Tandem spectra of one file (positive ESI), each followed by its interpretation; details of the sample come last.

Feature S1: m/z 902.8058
+++ [>25%]	601.5358 [C36H73O6+] 603.5375 605.6498 629.5812 [C42H77O3+] 885.8020
++ [5-25%]	577.5807 579.5389 602.5414 884.8474 902.8170 [C57H108NO6+ (precursor)]
-> Ion formula probably C57H108NO6+. Likely class: Glycerolipids. RT = 4546 s

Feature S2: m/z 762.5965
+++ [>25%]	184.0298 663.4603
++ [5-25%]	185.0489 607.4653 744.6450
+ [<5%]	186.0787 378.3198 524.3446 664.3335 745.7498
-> Ion formula probably C42H85NO8P+. Much of the strong signal is not assigned to this ion. RT = 4553 s

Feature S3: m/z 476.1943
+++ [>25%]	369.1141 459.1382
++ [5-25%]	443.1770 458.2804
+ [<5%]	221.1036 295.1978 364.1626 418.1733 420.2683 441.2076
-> Reads as siloxane background ion. This scan alone may not settle the call. RT = 4557 s

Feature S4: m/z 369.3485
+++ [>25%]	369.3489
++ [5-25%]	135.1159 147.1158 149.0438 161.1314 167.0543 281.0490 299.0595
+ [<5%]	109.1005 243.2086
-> Small ions: 161.1314 C12H17+, 147.1158 C11H15+, 135.1159 C10H15+, 109.1005 C8H13+. RT = 4601 s

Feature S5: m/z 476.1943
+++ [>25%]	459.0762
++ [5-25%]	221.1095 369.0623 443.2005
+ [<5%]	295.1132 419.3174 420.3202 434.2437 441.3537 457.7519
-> Reads as siloxane background ion. This scan alone may not settle the call. RT = 4624 s

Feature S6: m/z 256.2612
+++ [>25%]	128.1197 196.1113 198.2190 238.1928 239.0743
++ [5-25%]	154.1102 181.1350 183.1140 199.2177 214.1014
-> Ion formula probably C16H34NO+. Much of the strong signal is not assigned to this ion. RT = 4627 s

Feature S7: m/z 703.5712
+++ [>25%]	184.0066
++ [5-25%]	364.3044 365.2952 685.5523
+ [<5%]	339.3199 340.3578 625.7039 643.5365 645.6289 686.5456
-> Tentative formulas, best first: C39H80N2O6P+ 0.22. RT = 4654 s

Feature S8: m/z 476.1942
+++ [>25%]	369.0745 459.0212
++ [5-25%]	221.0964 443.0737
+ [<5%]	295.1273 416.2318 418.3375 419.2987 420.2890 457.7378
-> Reads as siloxane background ion. This scan alone may not settle the call. RT = 4688 s

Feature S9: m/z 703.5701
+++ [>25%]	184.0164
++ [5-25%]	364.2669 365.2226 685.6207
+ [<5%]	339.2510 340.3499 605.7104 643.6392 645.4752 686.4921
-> Tentative formulas, best first: C39H80N2O6P+ 0.15. RT = 4723 s

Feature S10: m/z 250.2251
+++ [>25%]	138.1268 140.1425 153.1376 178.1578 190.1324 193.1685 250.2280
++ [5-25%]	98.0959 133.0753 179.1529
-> Small ions: 153.1376 C9H17N2+, 140.1425 C9H18N+, 138.1268 C9H16N+, 98.0959 C6H12N+. RT = 4737 s

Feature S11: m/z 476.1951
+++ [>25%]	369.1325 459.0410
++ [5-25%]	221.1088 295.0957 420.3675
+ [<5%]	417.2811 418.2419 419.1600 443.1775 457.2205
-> Reads as siloxane background ion. This scan alone may not settle the call. RT = 4751 s

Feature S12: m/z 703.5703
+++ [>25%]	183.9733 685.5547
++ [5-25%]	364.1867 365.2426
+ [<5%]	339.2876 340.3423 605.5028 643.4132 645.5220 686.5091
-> Tentative formulas, best first: C39H80N2O6P+ 0.19. RT = 4786 s

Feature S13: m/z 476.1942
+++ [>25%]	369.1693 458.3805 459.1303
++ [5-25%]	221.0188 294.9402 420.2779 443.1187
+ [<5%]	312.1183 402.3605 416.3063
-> Reads as siloxane background ion. This scan alone may not settle the call. RT = 4813 s

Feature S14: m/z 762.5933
+++ [>25%]	183.9993 [C3H7NO6P+] 663.4210
++ [5-25%]	185.0249 621.6110 [C41H81O3+] 719.5414 744.7135
+ [<5%]	186.0517 378.3264 704.6772 745.6897
-> Ion formula probably C42H85NO8P+. RT = 4816 s

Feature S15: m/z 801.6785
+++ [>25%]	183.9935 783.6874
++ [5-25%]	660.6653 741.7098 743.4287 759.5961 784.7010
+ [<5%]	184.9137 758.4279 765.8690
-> Ion formula probably C46H94N2O6P+. RT = 4827 s

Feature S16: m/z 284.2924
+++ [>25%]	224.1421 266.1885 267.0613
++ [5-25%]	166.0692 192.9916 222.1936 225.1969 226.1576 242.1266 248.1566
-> Ion formula probably C18H38NO+. Much of the strong signal is not assigned to this ion. RT = 4869 s

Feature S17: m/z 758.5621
+++ [>25%]	183.9999 [C3H7NO6P+]
++ [5-25%]	281.0967 503.0871 699.5759 740.8223
+ [<5%]	429.1701 504.1758 698.6348 700.5573 741.7358
-> A weak lead: PC 34:2, C42H80NO8P, [M+H]+. RT = 4874 s

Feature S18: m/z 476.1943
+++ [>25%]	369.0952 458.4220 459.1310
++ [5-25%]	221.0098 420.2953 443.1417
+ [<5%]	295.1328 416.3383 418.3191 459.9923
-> Reads as siloxane background ion. This scan alone may not settle the call. RT = 4882 s

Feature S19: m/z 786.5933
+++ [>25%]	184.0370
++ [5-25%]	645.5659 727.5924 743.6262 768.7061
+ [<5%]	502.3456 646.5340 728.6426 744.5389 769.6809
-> Ion formula probably C44H85NO8P+. RT = 4897 s

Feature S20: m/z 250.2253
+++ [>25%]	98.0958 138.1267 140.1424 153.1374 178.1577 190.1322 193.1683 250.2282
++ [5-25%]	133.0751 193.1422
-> Small ions: 153.1374 C9H17N2+, 140.1424 C9H18N+, 138.1267 C9H16N+, 98.0958 C6H12N+. RT = 4928 s

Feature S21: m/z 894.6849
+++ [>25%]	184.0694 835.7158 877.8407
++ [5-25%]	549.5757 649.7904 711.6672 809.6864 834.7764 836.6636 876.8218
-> Ion formula probably C52H97NO8P+. Much of the strong signal is not assigned to this ion. RT = 4933 s

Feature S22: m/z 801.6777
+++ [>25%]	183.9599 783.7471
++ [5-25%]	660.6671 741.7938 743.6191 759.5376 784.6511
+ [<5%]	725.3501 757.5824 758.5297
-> Ion formula probably C46H94N2O6P+. Much of the strong signal is not assigned to this ion. RT = 4936 s

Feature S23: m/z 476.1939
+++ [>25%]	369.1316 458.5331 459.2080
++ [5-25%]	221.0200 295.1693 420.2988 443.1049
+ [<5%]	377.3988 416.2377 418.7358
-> Reads as siloxane background ion. This scan alone may not settle the call. RT = 4950 s

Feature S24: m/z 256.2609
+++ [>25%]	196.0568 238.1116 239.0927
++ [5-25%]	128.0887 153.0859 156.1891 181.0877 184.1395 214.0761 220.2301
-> Ion formula probably C16H34NO+. Much of the strong signal is not assigned to this ion. RT = 4953 s

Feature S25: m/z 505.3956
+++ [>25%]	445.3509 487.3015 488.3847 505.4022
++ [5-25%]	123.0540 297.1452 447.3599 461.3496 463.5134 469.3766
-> Ion formula probably C30H53N2O4+. This scan alone may not settle the call. Much of the strong signal is not assigned to this ion. RT = 4999 s

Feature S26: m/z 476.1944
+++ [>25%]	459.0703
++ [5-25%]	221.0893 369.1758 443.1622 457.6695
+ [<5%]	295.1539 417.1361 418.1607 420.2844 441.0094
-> Reads as siloxane background ion. This scan alone may not settle the call. RT = 5012 s

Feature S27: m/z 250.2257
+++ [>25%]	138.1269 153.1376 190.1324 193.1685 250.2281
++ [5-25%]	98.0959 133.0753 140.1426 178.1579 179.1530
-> Small ions: 153.1376 C9H17N2+, 140.1426 C9H18N+, 138.1269 C9H16N+, 98.0959 C6H12N+. RT = 5019 s

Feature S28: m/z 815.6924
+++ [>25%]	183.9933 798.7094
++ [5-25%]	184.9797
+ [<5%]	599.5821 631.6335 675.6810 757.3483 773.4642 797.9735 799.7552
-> Ion formula probably C47H96N2O6P+. RT = 5036 s

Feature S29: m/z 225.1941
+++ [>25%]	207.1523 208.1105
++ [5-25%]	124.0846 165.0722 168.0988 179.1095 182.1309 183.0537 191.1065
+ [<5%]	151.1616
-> Ion formula C13H25N2O+; adduct and structure open. This scan alone may not settle the call. Much of the strong signal is not assigned to this ion. RT = 5073 s

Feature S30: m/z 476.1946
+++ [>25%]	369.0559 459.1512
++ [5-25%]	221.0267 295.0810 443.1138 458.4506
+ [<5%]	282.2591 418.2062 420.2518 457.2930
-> Reads as siloxane background ion. This scan alone may not settle the call. RT = 5078 s

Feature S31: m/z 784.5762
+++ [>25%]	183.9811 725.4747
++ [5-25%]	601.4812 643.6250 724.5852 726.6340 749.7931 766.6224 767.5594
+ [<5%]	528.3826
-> Ion formula probably C42H84NNaO8P+. Another ion of the same compound would help confirm this. RT = 5082 s

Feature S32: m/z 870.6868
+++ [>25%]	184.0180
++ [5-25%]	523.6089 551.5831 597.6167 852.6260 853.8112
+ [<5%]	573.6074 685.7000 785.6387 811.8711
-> Ion formula probably C50H97NO8P+. Much of the strong signal is not assigned to this ion. RT = 5085 s

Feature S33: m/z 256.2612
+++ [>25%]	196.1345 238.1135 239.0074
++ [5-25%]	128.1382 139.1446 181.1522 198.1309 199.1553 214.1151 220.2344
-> Ion formula probably C16H34NO+. Much of the strong signal is not assigned to this ion. RT = 5123 s

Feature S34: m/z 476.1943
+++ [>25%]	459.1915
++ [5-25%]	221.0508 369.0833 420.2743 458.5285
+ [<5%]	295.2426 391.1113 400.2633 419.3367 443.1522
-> Reads as siloxane background ion. This scan alone may not settle the call. RT = 5138 s

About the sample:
Source: Mus musculus
Study design: Lipidomics of mouse lungs during normal postnatal development, comparing post-natal day 7, day 14 and adult animals. Lipid fractions from a modified Folch extraction were analysed by LC-MS/MS.
Strain: C57BL/6J
Material: lung
Method: LC-MS/MS lipidomics, HSS T3 column, Velos Orbitrap, positive mode
Project: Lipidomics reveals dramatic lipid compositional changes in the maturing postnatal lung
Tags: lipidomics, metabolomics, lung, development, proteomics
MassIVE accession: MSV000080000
